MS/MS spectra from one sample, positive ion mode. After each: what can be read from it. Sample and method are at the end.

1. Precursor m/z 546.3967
103.0385 = 100 <C4H7O3+>, 133.0855 = 85, 291.2310 = 78 <C19H31O2+>, 165.0905 = 71 <C10H13O2+>, 247.2049 = 56 <C17H27O+>, 121.0643 = 52 <C8H9O+>, 277.2155 = 30 <C18H29O2+>, 209.1166 = 26 <C12H17O3+>, 177.1116 = 24, 184.0728 = 22 <C9H12O4+•>, 233.1894 = 19 <C16H25O+>, 147.0800 = 18 <C10H11O+>, 403.2314 = 13 <C20H35O8+ (loss of C9H21N)>, 147.0646 = 9 <C6H11O4+>
Assignment: [M+NH4]+ of C29H52O8; a weak lead is CCCCCCCCCc1ccc(OCCOCCOCCOCCOCCOCCOCCO)cc1 or something close to it. Confidence 0.51. RT 14.8 min.
Chance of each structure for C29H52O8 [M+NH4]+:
CCCCCCCCCc1ccc(OCCOCCOCCOCCOCCOCCOCCO)cc1, p=0.21
CCCCCCC(C)(C)c1ccc(OCCOCCOCCOCCOCCOCCOCCO)cc1, p=0.17
not listed, p=0.62

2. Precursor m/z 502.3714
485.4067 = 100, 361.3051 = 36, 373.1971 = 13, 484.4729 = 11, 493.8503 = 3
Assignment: The ion is C27H52NO7+. This scan alone may not settle the call. Much of the strong signal is not assigned to this ion. RT 14.9 min.

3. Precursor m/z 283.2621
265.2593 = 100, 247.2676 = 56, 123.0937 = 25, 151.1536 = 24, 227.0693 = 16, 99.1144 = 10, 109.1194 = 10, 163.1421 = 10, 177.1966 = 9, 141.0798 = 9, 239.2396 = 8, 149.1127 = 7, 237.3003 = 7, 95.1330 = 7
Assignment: The ion is C18H35O2+. This scan alone may not settle the call. Much of the strong signal is not assigned to this ion. RT 14.9 min.

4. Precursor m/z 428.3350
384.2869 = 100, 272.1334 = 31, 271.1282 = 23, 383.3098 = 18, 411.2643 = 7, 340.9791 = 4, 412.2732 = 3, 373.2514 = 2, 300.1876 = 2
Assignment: C24H46NO5+; most likely C24H42O5 as [M+NH4]+. No structure assigned. This scan alone may not settle the call. Confidence 0.90. RT 14.9 min.
Chance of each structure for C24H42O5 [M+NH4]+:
CCOCCOCCOCCOCCOc1ccc(C(C)(C)CC(C)(C)C)cc1, p=0.30
not listed, p=0.70

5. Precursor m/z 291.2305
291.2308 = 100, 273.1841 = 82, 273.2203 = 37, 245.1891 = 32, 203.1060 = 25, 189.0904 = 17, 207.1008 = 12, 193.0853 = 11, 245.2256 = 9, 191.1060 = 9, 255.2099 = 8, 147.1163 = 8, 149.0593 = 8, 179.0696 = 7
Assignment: The ion is C19H31O2+. RT 15.0 min.

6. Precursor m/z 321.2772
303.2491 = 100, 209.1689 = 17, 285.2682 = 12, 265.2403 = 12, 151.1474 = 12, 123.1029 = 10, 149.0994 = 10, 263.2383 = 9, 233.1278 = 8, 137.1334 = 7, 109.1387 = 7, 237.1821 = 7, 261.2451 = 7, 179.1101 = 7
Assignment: Ion formula probably C21H37O2+. This scan alone may not settle the call. Much of the strong signal is not assigned to this ion. RT 15.0 min.

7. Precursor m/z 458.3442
315.1789 = 100 <C16H27O6+ (loss of C9H21N)>, 133.0854 = 97, 165.0904 = 93 <C10H13O2+>, 121.0643 = 74 <C8H9O+>, 291.2310 = 45, 209.1164 = 40 <C12H17O3+>, 103.0384 = 34 <C4H7O3+>, 247.2052 = 31 <C17H27O+>, 147.0799 = 15 <C10H11O+>, 177.1115 = 13, 227.1270 = 11 <C12H19O4+>, 441.3177 = 11 <C25H45O6+ (loss of NH3)>, 271.1524 = 10 <C14H23O5+ (loss of C11H25NO)>, 277.2155 = 5
Assignment: [M+NH4]+ of C25H44O6; a weak lead is CCCCCCC(C)(C)c1ccc(OCCOCCOCCOCCOCCO)cc1 or something close to it. Class: Benzene and substituted derivatives. Confidence 0.51. RT 15.0 min.
Chance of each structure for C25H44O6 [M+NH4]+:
CCCCCCC(C)(C)c1ccc(OCCOCCOCCOCCOCCO)cc1, p=0.39
CCCCCCCCCc1ccc(OCCOCCOCCOCCOCCO)cc1, p=0.16
not listed, p=0.45

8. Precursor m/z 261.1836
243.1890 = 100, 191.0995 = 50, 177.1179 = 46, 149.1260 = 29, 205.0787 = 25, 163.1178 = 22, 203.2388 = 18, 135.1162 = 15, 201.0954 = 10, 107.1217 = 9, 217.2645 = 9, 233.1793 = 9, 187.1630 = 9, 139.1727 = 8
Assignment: The ion is C17H25O2+. This scan alone may not settle the call. Much of the strong signal is not assigned to this ion. RT 15.1 min.

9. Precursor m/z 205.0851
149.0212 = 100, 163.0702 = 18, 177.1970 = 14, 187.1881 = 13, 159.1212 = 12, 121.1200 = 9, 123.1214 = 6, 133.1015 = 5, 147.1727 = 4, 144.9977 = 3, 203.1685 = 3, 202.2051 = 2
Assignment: Ion formula probably C12H13O3+. Much of the strong signal is not assigned to this ion. RT 15.2 min.

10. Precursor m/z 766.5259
133.0854 = 100 <C6H13O3+>, 291.2309 = 82 <C19H31O2+>, 247.2049 = 38 <C17H27O+>, 177.1115 = 30 <C8H17O4+>, 165.0904 = 15 <C10H13O2+>, 131.0698 = 11 <C6H11O3+>, 273.2203 = 11 <C19H29O+>, 147.0800 = 10 <C10H11O+>, 121.0644 = 10 <C8H9O+>, 335.2571 = 9 <C21H35O3+>, 175.0959 = 8 <C8H15O4+>, 766.5272 = 8 <precursor>, 209.1161 = 8 <C12H17O3+>, 221.1377 = 7 <C10H21O5+>
Assignment: [M+NH4]+ of C39H72O13; a weak lead is CCCCCCCCCc1ccc(OCCOCCOCCOCCOCCOCCOCCOCCOCCOCCOCCOCCO)cc1 or something close to it. Class: Phenol ethers. Confidence 0.53. RT 15.3 min.
Chance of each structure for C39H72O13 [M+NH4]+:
CCCCCCCCCc1ccc(OCCOCCOCCOCCOCCOCCOCCOCCOCCOCCOCCOCCO)cc1, p=0.36
CCC(C)CCC(CC)c1ccc(OCCOCCOCCOCCOCCOCCOCCOCCOCCOCCOCCOCCO)cc1, p=0.04
CCCCCCC(C)(C)c1ccc(OCCOCCOCCOCCOCCOCCOCCOCCOCCOCCOCCOCCO)cc1, p=0.03
not listed, p=0.57

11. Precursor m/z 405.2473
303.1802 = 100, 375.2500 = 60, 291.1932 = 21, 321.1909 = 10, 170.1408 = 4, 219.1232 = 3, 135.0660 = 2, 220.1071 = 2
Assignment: Candidate ion formulas, none certain: C21H33N4O4+ (score 0.30, explains 100%). RT 15.4 min.

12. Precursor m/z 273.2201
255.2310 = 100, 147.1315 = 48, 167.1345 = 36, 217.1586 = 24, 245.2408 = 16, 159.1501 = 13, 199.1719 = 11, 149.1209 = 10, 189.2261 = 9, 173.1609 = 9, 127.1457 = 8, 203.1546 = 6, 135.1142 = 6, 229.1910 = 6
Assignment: The ion is C19H29O+. This scan alone may not settle the call. Much of the strong signal is not assigned to this ion. RT 15.5 min.

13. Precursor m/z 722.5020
133.0854 = 100 <C6H13O3+>, 291.2308 = 88 <C19H31O2+>, 247.2048 = 61 <C17H27O+>, 177.1115 = 22 <C8H17O4+>, 121.0642 = 20 <C8H9O+>, 165.0903 = 18 <C10H13O2+>, 147.0799 = 15 <C10H11O+>, 273.2200 = 9 <C19H29O+>, 131.0696 = 9 <C6H11O3+>, 209.1166 = 9 <C12H17O3+>, 149.0954 = 9 <C10H13O+>, 191.1059 = 7 <C12H15O2+>, 175.0958 = 5 <C8H15O4+>, 163.1113 = 5 <C11H15O+>
Assignment: [M+NH4]+ of C37H68O12; a weak lead is CCCCCCCCCc1ccc(OCCOCCOCCOCCOCCOCCOCCOCCOCCOCCOCCO)cc1 or something close to it. Class: Phenol ethers. Confidence 0.53. RT 15.5 min.
Chance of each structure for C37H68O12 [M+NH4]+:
CCCCCCCCCc1ccc(OCCOCCOCCOCCOCCOCCOCCOCCOCCOCCOCCO)cc1, p=0.39
CCCCCCC(C)(C)c1ccc(OCCOCCOCCOCCOCCOCCOCCOCCOCCOCCOCCO)cc1, p=0.05
CCC(C)CCC(CC)c1ccc(OCCOCCOCCOCCOCCOCCOCCOCCOCCOCCOCCO)cc1, p=0.05
CCCCCC(C)(CC)c1ccc(OCCOCCOCCOCCOCCOCCOCCOCCOCCOCCOCCO)cc1, p=0.04
not listed, p=0.47

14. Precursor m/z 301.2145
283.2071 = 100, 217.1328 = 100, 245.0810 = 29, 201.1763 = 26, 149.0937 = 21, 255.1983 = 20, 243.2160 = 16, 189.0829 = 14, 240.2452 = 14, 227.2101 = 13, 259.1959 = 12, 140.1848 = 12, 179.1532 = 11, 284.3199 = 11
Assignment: Ion formula probably C20H29O2+. RT 15.6 min.

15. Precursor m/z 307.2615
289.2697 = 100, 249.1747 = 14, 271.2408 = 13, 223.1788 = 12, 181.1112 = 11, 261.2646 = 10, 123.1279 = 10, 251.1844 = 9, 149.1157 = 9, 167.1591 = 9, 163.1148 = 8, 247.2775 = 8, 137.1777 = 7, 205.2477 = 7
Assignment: Ion formula probably C20H35O2+. Much of the strong signal is not assigned to this ion. RT 15.6 min.

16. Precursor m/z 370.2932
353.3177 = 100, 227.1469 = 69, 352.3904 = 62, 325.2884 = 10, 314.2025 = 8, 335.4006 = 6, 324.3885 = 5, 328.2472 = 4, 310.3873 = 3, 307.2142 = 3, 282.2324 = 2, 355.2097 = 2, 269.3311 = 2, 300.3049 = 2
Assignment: The ion is C21H40NO4+. This scan alone may not settle the call. Much of the strong signal is not assigned to this ion. RT 15.7 min.

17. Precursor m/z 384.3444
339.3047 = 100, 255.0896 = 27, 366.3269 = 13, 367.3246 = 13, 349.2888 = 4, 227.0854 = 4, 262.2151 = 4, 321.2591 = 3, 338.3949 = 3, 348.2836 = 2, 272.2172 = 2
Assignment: Ion formula probably C23H46NO3+. This scan alone may not settle the call. Much of the strong signal is not assigned to this ion. RT 15.7 min.

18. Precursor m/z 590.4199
103.0384 = 100 <C4H7O3+>, 133.0854 = 75, 291.2308 = 60 <C19H31O2+>, 165.0905 = 40 <C10H13O2+>, 247.2047 = 37 <C17H27O+>, 277.2152 = 33 <C18H29O2+>, 121.0642 = 30 <C8H9O+>, 233.1891 = 21 <C16H25O+>, 209.1164 = 19 <C12H17O3+>, 177.1115 = 18, 147.0799 = 16 <C10H11O+>, 147.0646 = 9 <C6H11O4+>, 235.1170 = 7 <C10H19O6+>, 191.1057 = 6 <C12H15O2+>
Assignment: [M+NH4]+ of C31H56O9; a weak lead is CCCCCCCCCc1ccc(OCCOCCOCCOCCOCCOCCOCCOCCO)cc1 or something close to it. Confidence 0.52. RT 15.7 min.
Chance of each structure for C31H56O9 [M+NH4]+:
CCCCCCCCCc1ccc(OCCOCCOCCOCCOCCOCCOCCOCCO)cc1, p=0.20
CCCCCCC(C)(C)c1ccc(OCCOCCOCCOCCOCCOCCOCCOCCO)cc1, p=0.11
not listed, p=0.69

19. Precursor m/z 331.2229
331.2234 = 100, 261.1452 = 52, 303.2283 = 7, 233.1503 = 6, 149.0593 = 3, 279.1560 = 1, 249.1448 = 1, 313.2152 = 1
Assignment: Mass differences fit CO to 303.2283. Candidate ion formulas, none certain: C19H32NaO3+ (score 0.45, explains 85%). RT 15.7 min.

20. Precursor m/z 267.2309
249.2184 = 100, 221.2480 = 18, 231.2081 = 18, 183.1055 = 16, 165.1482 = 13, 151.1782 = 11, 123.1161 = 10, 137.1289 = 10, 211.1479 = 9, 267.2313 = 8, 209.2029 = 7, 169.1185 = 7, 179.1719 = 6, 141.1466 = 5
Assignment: C17H31O2+; most likely C17H30O2 as [M+H]+. No structure assigned. RT 15.8 min.

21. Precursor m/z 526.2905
385.2970 = 100 <C25H39NO2+•>, 509.4253 = 49, 508.3195 = 15, 517.8463 = 7, 227.2046 = 3
Assignment: A weak lead: LPE 22:6, C27H44NO7P, [M+H]+. This scan alone may not settle the call. Confidence 0.58. RT 15.9 min.

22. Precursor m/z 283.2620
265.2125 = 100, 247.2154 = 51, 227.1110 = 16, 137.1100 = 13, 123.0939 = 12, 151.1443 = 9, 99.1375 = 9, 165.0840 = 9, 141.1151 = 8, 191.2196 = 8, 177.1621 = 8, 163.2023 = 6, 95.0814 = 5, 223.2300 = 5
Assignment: The ion is C18H35O2+. This scan alone may not settle the call. Much of the strong signal is not assigned to this ion. RT 15.9 min.

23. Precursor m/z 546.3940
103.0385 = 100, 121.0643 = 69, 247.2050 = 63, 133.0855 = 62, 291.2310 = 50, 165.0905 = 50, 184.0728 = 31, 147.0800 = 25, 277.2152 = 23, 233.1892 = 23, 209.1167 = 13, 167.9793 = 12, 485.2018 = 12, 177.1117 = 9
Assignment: Low-mass fragments fit 133.0855 C6H13O3+, 121.0643 C8H9O+, 103.0385 C4H7O3+. RT 15.9 min.

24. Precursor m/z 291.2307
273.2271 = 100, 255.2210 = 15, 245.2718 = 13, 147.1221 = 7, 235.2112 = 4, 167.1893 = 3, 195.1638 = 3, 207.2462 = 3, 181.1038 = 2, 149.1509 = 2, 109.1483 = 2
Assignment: The ion is C19H31O2+. This scan alone may not settle the call. Much of the strong signal is not assigned to this ion. RT 16.0 min.

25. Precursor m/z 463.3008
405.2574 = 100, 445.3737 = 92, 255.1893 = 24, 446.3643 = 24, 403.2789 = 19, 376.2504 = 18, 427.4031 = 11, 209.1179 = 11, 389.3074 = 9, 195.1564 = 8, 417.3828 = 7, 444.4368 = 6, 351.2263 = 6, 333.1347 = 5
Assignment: The ion is C25H44NaO6+. Another ion of the same compound would help confirm this. RT 16.0 min.

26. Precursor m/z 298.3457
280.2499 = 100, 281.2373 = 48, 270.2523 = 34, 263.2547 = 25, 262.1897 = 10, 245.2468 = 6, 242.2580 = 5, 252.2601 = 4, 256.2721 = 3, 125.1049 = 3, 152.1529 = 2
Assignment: Ion formula probably C20H44N+. RT 16.0 min.

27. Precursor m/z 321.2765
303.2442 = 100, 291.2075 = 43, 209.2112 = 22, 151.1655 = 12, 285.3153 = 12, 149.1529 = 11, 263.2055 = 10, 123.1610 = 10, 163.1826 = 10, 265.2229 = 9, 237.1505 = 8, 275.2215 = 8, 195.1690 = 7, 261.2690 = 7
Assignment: Ion formula probably C21H37O2+. This scan alone may not settle the call. Much of the strong signal is not assigned to this ion. RT 16.1 min.

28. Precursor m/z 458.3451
121.0642 = 100 <C8H9O+>, 165.0905 = 77 <C10H13O2+>, 133.0854 = 57, 247.2048 = 39 <C17H27O+>, 103.0384 = 30 <C4H7O3+>, 291.2309 = 30, 209.1164 = 23 <C12H17O3+>, 315.1790 = 20 <C16H27O6+ (loss of C9H21N)>, 147.0802 = 17 <C10H11O+>, 177.1120 = 8, 149.0953 = 6 <C10H13O+>, 277.2144 = 5, 93.0692 = 5 <C7H9+>, 233.1896 = 4
Assignment: [M+NH4]+ of C25H44O6; a weak lead is CCCCCCC(C)(C)c1ccc(OCCOCCOCCOCCOCCO)cc1 or something close to it. Class: Benzene and substituted derivatives. Confidence 0.52. RT 16.1 min.
Chance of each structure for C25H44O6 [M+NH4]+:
CCCCCCC(C)(C)c1ccc(OCCOCCOCCOCCOCCO)cc1, p=0.25
CCCCCCCCCc1ccc(OCCOCCOCCOCCOCCO)cc1, p=0.11
CCCCCC(C)(CC)c1ccc(OCCOCCOCCOCCOCCO)cc1, p=0.04
CCC(C)CCC(CC)c1ccc(OCCOCCOCCOCCOCCO)cc1, p=0.04
not listed, p=0.56

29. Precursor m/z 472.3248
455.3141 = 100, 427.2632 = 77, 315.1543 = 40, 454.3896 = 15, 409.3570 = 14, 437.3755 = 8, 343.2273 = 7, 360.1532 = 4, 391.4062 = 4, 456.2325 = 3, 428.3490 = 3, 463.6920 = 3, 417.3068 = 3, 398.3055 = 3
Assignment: Ion formula probably C25H46NO7+. This scan alone may not settle the call. Much of the strong signal is not assigned to this ion. RT 16.1 min.

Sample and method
Organism: Homo sapiens
MS platform: LTQ Orbitrap Velos
Preparation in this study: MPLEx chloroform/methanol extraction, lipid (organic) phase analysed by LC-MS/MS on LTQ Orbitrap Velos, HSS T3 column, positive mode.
Extract: MPLEx chloroform phase (lipids)
Material: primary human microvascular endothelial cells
Time: 0 h
Treatment: mock infection
Method: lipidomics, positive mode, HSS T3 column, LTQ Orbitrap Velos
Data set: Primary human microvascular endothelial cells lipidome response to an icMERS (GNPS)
